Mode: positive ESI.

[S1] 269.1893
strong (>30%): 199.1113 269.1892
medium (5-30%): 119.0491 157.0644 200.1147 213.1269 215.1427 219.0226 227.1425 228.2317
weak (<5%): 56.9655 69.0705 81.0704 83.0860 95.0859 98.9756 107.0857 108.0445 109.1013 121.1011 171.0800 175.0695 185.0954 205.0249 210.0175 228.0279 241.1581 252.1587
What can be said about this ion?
Low-mass fragments fit 109.1013 C8H13+, 107.0857 C8H11+. No formula scored well. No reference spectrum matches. Retention time: 37.6 min.

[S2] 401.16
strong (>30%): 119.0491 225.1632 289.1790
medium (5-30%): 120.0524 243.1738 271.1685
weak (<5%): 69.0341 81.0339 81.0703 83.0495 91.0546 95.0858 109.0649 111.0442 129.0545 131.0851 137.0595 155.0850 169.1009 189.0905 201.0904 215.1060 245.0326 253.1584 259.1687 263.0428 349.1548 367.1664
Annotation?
No formula scored well. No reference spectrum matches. Retention time: 37.5 min.

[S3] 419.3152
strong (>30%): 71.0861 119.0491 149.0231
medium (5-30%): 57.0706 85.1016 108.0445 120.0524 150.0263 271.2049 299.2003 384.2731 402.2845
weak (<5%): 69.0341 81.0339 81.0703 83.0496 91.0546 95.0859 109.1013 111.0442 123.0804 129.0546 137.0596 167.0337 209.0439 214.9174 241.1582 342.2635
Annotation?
Low-mass fragments fit 108.0445 C6H6NO+. No formula scored well. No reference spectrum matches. Retention time: 37.4 min.

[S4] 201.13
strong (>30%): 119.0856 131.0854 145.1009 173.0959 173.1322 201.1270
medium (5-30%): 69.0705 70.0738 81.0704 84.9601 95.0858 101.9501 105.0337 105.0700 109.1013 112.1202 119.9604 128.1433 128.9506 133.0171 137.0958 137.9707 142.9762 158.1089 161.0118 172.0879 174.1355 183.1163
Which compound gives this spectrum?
Low-mass fragments fit 128.1433 C8H18N+, 109.1013 C8H13+, 95.0858 C7H11+. No formula scored well. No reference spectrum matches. Retention time: 37.4 min.

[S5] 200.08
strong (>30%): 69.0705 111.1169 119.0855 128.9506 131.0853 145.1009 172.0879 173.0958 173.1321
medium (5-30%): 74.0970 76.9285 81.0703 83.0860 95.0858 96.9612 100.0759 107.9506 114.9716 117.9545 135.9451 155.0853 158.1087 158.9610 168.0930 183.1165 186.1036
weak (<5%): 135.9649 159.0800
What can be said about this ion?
Low-mass fragments fit 145.1009 C11H13+, 131.0853 C10H11+, 95.0858 C7H11+. No formula scored well. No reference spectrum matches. Retention time: 37.6 min.

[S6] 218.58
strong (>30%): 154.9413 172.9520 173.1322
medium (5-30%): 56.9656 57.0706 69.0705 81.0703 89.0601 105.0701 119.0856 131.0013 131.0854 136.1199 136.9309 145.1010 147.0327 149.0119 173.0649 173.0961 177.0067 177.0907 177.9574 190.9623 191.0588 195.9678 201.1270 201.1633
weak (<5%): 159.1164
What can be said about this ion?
No formula scored well. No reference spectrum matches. Retention time: 37.3 min.

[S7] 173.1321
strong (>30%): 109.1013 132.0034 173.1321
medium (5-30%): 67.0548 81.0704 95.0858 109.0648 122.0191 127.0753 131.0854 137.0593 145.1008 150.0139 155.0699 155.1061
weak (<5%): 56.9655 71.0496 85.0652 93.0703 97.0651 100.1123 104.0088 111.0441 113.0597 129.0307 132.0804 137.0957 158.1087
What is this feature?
Low-mass fragments fit 145.1008 C11H13+, 131.0854 C10H11+, 109.1013 C8H13+, 95.0858 C7H11+. No formula scored well. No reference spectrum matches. Retention time: 37.5 min.

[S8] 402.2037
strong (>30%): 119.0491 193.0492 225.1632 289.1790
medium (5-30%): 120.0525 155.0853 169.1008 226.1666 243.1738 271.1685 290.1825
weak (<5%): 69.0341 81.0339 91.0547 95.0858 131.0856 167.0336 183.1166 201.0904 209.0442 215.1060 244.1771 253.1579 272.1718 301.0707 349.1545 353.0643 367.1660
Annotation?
Low-mass fragments fit 169.1008 C13H13+, 155.0853 C12H11+. No formula scored well. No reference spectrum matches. Retention time: 37.5 min.

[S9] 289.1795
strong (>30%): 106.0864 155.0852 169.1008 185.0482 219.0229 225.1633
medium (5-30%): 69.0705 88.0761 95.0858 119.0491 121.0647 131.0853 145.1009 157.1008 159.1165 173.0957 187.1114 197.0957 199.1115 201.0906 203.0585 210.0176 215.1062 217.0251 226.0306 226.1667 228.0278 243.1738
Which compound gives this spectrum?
Low-mass fragments fit 169.1008 C13H13+, 159.1165 C12H15+, 157.1008 C12H13+, 155.0852 C12H11+, 145.1009 C11H13+, 131.0853 C10H11+, 121.0647 C8H9O+, 95.0858 C7H11+. No formula scored well. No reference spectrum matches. Retention time: 37.4 min.

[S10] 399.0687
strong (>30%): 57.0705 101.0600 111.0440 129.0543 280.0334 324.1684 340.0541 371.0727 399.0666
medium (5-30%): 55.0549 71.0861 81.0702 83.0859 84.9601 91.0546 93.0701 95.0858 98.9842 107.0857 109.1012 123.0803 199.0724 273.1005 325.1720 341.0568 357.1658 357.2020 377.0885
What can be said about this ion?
Low-mass fragments fit 129.0543 C6H9O3+, 123.0803 C8H11O+, 111.0440 C6H7O2+, 109.1012 C8H13+, 107.0857 C8H11+, 101.0600 C5H9O2+, 95.0858 C7H11+, 93.0701 C7H9+, 91.0546 C7H7+, 83.0859 C6H11+, 81.0702 C6H9+. No formula scored well. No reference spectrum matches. Retention time: 37.4 min.

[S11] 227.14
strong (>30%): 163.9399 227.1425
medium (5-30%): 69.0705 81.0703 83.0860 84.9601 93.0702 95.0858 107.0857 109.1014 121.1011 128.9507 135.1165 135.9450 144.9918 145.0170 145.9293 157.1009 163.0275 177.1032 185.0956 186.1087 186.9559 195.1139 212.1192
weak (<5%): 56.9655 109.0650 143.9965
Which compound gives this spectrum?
Low-mass fragments fit 157.1009 C12H13+, 135.1165 C10H15+, 109.1014 C8H13+, 109.0650 C7H9O+, 107.0857 C8H11+, 95.0858 C7H11+, 93.0702 C7H9+. No formula scored well. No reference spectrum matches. Retention time: 37.5 min.

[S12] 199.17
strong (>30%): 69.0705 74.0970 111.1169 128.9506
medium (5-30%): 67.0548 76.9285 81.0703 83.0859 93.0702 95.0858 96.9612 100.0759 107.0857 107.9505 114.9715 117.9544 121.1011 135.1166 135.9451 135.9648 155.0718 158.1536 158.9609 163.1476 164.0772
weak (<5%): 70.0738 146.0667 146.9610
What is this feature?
Low-mass fragments fit 111.1169 C8H15+, 95.0858 C7H11+. No formula scored well. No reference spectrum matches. Retention time: 37.5 min.

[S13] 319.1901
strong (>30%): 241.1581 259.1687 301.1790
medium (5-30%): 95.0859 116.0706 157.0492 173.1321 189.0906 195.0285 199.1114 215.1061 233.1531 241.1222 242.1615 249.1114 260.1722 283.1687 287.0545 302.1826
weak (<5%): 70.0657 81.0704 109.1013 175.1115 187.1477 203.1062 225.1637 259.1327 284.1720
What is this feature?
Low-mass fragments fit 173.1321 C13H17+, 157.0492 C7H9O4+, 116.0706 C5H10NO2+, 95.0859 C7H11+. No formula scored well. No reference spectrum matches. Retention time: 37.4 min.

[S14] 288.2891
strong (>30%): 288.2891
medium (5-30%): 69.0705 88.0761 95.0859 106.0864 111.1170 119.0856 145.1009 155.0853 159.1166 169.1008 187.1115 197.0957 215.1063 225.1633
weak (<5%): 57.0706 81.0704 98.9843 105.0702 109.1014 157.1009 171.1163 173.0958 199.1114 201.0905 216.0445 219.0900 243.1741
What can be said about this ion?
Low-mass fragments fit 106.0864 C4H12NO2+. No formula scored well. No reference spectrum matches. Retention time: 37.4 min.

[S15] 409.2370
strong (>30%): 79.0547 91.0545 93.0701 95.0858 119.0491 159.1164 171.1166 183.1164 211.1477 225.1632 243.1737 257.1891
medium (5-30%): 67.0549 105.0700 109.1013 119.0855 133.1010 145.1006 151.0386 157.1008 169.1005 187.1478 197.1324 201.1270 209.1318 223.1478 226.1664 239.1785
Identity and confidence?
Low-mass fragments fit 171.1166 C13H15+, 169.1005 C13H13+, 159.1164 C12H15+, 157.1008 C12H13+, 145.1006 C11H13+, 133.1010 C10H13+, 119.0855 C9H11+, 109.1013 C8H13+, 105.0700 C8H9+, 95.0858 C7H11+, 93.0701 C7H9+, 91.0545 C7H7+. No formula scored well. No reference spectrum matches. Retention time: 37.6 min.

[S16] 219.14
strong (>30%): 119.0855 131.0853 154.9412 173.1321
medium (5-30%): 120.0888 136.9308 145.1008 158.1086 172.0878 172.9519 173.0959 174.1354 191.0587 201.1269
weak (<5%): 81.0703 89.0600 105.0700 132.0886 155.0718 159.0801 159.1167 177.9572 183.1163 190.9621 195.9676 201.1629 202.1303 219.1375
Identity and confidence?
No formula scored well. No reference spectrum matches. Retention time: 37.5 min.

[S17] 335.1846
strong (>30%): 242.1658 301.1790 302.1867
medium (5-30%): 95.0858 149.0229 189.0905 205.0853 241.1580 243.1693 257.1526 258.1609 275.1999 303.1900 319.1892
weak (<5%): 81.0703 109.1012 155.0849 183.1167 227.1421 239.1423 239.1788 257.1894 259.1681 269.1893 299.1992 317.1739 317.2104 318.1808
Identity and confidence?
Likely calcium adduct ion: CaC17H31N2S+. Estimated probability 0.51. Retention time: 37.5 min.

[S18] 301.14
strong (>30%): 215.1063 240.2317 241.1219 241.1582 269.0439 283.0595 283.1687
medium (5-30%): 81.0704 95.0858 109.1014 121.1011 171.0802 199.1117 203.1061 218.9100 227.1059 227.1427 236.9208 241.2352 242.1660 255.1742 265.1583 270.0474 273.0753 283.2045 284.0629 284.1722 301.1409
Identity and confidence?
Low-mass fragments fit 109.1014 C8H13+, 95.0858 C7H11+. No formula scored well. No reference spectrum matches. Retention time: 37.5 min.

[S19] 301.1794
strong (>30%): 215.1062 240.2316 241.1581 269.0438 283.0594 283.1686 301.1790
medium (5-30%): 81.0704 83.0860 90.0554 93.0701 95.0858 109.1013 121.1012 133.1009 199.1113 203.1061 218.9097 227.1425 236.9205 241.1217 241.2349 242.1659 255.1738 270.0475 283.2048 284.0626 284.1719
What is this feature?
Low-mass fragments fit 133.1009 C10H13+, 109.1013 C8H13+, 95.0858 C7H11+, 93.0701 C7H9+. No formula scored well. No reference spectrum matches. Retention time: 37.6 min.

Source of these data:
Species: Aspergillus wentii
Mass spectrometer: Q Exactive
Study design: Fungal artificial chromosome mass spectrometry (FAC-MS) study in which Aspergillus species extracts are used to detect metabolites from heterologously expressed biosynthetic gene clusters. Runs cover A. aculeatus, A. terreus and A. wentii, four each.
Data set: FAC-MS A terreus
